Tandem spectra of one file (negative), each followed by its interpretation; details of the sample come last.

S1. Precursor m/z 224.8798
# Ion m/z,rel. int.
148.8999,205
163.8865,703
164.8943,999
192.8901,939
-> Likely inorganic or metal-containing ion. Observed at 676 s. Energy setting: 21.5.

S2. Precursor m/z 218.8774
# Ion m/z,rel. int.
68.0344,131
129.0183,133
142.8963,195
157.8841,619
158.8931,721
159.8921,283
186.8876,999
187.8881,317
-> Likely inorganic or metal-containing ion. Observed at 677 s. Energy setting: 21.5.

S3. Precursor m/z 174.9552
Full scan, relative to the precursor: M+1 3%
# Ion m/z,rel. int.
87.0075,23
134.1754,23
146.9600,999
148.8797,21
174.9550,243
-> Likely inorganic or metal-containing ion. Observed at 677 s. Energy setting: 21.5.

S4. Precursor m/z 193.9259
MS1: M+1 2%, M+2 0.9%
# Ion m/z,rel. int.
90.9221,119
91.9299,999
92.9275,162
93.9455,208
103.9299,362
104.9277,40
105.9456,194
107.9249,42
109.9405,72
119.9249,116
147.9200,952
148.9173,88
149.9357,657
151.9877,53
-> Likely inorganic or metal-containing ion. Observed at 678 s. Energy setting: 21.5.

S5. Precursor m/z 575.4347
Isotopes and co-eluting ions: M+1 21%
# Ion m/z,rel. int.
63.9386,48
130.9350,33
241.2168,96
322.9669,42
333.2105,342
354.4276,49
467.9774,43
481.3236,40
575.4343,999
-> Tentative formulas, best first: C34H60N2O3P- 0.09. Observed at 678 s. Energy setting: 21.5.

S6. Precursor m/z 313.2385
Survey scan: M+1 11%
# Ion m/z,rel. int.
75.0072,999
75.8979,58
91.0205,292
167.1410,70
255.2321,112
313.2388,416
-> Likely formula C18H34O4 ([M-H]-, ion C18H33O4-). Much of the strong signal is not assigned to this ion. Observed at 678 s. Energy setting: 21.5.

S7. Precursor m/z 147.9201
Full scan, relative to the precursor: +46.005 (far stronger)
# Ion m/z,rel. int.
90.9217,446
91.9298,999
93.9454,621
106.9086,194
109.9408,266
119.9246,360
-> Likely inorganic or metal-containing ion. Observed at 679 s. Energy setting: 21.5.

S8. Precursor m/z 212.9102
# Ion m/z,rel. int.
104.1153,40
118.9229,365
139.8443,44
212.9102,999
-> Likely inorganic or metal-containing ion. A better scan would help confirm this. Observed at 679 s. Energy setting: 21.5.

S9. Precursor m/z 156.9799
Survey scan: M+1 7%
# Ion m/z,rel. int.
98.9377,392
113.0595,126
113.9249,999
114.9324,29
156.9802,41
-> Likely inorganic or metal-containing ion. Observed at 679 s. Energy setting: 21.5.

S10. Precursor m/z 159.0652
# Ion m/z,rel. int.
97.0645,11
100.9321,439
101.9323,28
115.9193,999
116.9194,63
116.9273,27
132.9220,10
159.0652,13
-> Likely inorganic or metal-containing ion. The spectrum may be mixed. Observed at 680 s. Energy setting: 21.5.

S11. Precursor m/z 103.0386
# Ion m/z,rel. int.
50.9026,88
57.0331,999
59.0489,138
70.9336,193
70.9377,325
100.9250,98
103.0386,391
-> Mass differences fit CO2 to 59.0489, CH2O2 to 57.0331. Observed at 680 s. Energy setting: 21.5.

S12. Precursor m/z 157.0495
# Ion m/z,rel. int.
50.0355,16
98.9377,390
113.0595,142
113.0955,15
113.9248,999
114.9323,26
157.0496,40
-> Likely inorganic or metal-containing ion. The spectrum may be mixed. Observed at 680 s. Energy setting: 21.5.

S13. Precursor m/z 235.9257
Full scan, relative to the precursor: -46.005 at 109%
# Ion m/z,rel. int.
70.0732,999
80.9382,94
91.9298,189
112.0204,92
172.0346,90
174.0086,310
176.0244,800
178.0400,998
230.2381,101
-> Likely inorganic or metal-containing ion. A better scan would help confirm this. Observed at 681 s. Energy setting: 21.5.

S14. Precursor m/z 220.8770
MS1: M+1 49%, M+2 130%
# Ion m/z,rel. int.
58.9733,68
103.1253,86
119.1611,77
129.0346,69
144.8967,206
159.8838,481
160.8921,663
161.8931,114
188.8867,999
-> Likely inorganic or metal-containing ion. Observed at 681 s. Energy setting: 21.5.

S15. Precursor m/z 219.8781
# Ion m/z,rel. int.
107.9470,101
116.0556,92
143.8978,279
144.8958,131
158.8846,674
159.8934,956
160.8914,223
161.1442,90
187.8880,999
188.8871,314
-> Likely inorganic or metal-containing ion. Observed at 681 s. Energy setting: 21.5.

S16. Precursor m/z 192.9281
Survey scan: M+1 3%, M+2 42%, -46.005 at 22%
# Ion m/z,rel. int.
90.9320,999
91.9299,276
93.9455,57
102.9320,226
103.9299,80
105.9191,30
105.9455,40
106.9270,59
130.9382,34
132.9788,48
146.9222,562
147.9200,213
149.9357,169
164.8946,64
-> Likely inorganic or metal-containing ion. Observed at 682 s. Energy setting: 21.5.

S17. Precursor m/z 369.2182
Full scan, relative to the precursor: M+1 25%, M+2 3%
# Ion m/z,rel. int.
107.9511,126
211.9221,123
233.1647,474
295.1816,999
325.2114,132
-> Ion formula probably C22H29N2O3-. A better scan would help confirm this. Observed at 682 s. Energy setting: 21.5.
Peak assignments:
- 295.1816 = C19H23N2O- loss of C3H6O2

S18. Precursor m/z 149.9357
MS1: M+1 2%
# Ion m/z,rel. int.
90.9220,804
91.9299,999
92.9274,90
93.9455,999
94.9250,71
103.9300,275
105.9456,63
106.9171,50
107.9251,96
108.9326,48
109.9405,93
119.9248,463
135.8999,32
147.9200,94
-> Likely inorganic or metal-containing ion. Observed at 682 s. Energy setting: 21.5.

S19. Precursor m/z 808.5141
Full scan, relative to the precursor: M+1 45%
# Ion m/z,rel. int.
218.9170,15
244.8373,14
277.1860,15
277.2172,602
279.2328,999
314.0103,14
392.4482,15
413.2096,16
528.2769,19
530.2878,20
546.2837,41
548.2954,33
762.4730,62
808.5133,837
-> Probably PS 38:5, C44H76NO10P, as [M-H]-. Observed at 682 s. Energy setting: 21.5.
Peak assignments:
- 277.2172 = C18H29O2-
- 279.2328 = C18H31O2-
- 546.2837 = C26H45NO9P-
- 762.4730 = C42H69NO9P- loss of C2H6O
- 808.5133 = C44H75NO10P- (precursor)

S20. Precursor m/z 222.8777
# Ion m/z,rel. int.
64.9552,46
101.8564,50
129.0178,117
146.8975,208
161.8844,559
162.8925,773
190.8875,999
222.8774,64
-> Likely inorganic or metal-containing ion. Observed at 682 s. Energy setting: 21.5.

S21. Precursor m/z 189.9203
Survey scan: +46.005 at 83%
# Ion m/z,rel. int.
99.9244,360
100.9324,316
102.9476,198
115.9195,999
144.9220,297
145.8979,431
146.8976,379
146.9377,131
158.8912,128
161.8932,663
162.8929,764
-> Likely inorganic or metal-containing ion. Observed at 682 s. Energy setting: 21.5.

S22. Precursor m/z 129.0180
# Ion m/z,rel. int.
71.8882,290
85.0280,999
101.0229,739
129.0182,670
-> Likely inorganic or metal-containing ion. A better scan would help confirm this. The spectrum may be mixed. Observed at 682 s. Energy setting: 21.5.

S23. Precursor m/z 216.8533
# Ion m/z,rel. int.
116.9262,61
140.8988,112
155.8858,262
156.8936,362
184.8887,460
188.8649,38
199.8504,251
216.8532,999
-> Likely inorganic or metal-containing ion. The spectrum may be mixed. Observed at 683 s. Energy setting: 21.5.

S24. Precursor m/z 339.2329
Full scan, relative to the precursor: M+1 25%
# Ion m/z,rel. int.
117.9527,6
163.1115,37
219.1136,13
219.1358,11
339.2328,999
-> Ion formula probably C23H31O2-. Observed at 683 s. Energy setting: 21.5.

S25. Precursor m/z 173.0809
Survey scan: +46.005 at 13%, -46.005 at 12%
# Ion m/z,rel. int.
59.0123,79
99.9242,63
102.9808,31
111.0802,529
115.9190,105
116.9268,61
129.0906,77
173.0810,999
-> Likely inorganic or metal-containing ion. A better scan would help confirm this. Observed at 684 s. Energy setting: 21.5.

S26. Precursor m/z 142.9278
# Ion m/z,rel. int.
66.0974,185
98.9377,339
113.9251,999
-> Likely inorganic or metal-containing ion. A better scan would help confirm this. The spectrum may be mixed. Observed at 684 s. Energy setting: 21.5.

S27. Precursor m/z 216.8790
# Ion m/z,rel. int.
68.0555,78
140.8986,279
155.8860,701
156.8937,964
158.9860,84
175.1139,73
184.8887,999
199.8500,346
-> Likely inorganic or metal-containing ion. Observed at 684 s. Energy setting: 21.5.

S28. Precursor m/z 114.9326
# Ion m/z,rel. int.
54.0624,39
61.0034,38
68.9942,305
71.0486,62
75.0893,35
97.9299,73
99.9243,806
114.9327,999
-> Likely inorganic or metal-containing ion. A better scan would help confirm this. Observed at 684 s. Energy setting: 21.5.

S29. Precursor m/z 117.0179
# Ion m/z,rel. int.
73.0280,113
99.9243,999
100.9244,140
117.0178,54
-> Likely inorganic or metal-containing ion. The spectrum may be mixed. Observed at 685 s. Energy setting: 21.5.

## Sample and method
Source: Solanum lycopersicum
Instrument: Thermo Q Exactive Plus Orbitrap
Material: roots
Method: C30 reversed phase, negative mode
Treatment: hypoxia (48 h waterlogging)
Strain: Moneymaker
Extract: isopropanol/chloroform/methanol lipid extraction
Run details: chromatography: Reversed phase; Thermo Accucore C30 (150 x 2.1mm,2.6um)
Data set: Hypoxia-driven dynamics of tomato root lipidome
